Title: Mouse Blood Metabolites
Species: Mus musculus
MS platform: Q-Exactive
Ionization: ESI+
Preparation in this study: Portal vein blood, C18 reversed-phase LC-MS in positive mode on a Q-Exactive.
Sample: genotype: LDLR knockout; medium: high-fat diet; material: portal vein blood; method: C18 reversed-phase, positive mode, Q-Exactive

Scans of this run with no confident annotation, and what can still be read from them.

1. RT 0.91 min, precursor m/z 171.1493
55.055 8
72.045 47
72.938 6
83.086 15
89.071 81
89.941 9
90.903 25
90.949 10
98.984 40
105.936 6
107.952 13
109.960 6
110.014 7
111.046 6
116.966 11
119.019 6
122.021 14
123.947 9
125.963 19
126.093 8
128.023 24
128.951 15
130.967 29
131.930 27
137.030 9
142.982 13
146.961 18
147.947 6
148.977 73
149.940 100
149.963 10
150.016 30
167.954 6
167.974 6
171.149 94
Composition C9H19N2O+; not identified further. This scan alone may not settle the call. Some main peaks are unassigned, so the spectrum may be mixed.

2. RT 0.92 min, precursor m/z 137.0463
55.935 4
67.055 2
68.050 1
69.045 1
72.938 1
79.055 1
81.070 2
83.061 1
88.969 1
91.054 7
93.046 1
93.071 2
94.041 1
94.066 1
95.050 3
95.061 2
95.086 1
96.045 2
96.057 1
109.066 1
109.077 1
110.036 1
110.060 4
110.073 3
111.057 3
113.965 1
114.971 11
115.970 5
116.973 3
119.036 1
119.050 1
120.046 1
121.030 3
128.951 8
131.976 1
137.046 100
Tentative composition C5H5N4O+. This scan alone may not settle the call.

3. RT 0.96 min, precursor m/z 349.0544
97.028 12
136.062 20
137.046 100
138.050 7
Tentatively Inosine-5'-monophosphate, O=c1nc[nH]c2c1ncn2C1OC(COP(=O)(O)O)C(O)C1O (C10H13N4O8P, [M+H]+). Likely class: Purine nucleotides. (p = 0.68).
Structure candidates for C10H13N4O8P [M+H]+, most likely first: Inosine-5'-monophosphate, O=c1nc[nH]c2c1ncn2C1OC(COP(=O)(O)O)C(O)C1O, p=0.68; not listed, p=0.32
Peak formulas, by exact mass: m/z 137.046 C5H5N4O+; m/z 97.028 C5H5O2+

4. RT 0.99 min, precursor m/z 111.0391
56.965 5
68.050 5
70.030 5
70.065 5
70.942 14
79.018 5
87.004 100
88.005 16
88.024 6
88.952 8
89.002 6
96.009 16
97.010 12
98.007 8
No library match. No formula scored well.

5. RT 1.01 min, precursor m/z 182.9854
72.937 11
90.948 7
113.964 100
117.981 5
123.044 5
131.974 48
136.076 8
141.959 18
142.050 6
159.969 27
Reads as inorganic or metal-containing ion. (p = 0.80)

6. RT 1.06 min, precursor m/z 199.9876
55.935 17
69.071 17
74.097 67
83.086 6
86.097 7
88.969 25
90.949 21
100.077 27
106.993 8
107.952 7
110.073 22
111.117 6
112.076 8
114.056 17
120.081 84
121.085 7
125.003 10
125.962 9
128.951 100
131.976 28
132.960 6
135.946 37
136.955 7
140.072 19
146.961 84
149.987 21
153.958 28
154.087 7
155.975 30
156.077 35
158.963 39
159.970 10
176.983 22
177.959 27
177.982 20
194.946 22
Reads as inorganic or metal-containing ion. (p = 0.80)

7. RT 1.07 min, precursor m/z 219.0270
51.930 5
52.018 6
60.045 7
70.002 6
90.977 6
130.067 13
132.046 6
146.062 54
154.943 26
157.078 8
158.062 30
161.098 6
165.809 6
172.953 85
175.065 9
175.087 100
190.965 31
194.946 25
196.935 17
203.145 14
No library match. No formula scored well. Fragments with one fitting formula: 60.045 C2H6NO+, 52.018 C3H2N+.

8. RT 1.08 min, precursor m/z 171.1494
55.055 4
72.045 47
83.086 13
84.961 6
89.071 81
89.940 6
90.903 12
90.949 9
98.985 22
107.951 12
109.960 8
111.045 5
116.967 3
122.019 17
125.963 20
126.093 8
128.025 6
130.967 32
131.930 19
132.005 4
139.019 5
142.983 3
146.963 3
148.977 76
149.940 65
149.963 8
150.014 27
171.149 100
Tentative composition C9H19N2O+. This scan alone may not settle the call. Some main peaks are unassigned, so the spectrum may be mixed.
